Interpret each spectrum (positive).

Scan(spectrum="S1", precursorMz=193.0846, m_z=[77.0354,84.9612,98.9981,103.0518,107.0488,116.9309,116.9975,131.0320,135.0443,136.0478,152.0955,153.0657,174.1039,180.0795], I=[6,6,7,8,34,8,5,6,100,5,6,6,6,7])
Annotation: Ion formula probably C9H14NaO3+. This scan alone may not settle the call. Retention 146 s.

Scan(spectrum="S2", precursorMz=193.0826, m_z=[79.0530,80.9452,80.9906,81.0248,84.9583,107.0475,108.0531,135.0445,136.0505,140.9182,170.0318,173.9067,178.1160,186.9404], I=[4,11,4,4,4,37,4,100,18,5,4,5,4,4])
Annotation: Ion formula probably C9H14NaO3+. This scan alone may not settle the call. Retention 152 s.

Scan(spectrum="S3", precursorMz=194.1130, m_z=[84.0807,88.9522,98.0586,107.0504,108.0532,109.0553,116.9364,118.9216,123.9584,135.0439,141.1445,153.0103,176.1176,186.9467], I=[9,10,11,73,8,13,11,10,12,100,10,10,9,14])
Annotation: No confident match or formula. Retention 89 s.

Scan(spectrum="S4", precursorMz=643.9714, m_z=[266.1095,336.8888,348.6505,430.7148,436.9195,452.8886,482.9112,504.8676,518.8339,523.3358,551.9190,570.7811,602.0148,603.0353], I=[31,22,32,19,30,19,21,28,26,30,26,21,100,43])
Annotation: Likely inorganic or metal-containing ion. Estimated probability 0.65. Retention 120 s.

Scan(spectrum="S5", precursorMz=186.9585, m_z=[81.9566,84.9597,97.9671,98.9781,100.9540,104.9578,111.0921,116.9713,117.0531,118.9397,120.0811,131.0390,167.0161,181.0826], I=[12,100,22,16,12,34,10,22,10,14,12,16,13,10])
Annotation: Likely inorganic or metal-containing ion. Estimated probability 0.65. Retention 119 s.

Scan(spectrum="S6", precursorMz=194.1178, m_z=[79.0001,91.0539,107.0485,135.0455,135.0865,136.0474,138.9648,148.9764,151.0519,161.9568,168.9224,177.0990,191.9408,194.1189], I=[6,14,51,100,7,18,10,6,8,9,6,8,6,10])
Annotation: Composition C11H16NO2+; not identified further. This scan alone may not settle the call. Retention 97 s.

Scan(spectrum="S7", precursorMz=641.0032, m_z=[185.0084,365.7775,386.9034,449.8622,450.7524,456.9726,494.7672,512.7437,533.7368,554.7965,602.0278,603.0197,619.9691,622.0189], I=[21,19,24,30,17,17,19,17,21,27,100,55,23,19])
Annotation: Likely inorganic or metal-containing ion. Estimated probability 0.65. Retention 60 s.

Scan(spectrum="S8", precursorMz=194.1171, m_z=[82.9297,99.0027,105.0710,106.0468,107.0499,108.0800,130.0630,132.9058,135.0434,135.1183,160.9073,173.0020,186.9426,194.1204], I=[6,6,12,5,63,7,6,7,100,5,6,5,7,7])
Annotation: Neutral losses: C3H9N to 135.0434. Composition C11H16NO2+; not identified further. This scan alone may not settle the call. Estimated probability 0.98. Retention 131 s.
Structure candidates for C11H16NO2 [M]+, most likely first: (4-carboxyphenyl)methyl-trimethylazanium, C[N+](C)(C)Cc1ccc(C(=O)O)cc1, p=0.24; something else, p=0.76

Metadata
Instrument: maXis
Study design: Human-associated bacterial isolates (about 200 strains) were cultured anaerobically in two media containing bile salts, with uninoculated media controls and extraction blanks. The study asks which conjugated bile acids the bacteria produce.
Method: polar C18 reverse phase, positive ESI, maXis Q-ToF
Run type: blank
Project: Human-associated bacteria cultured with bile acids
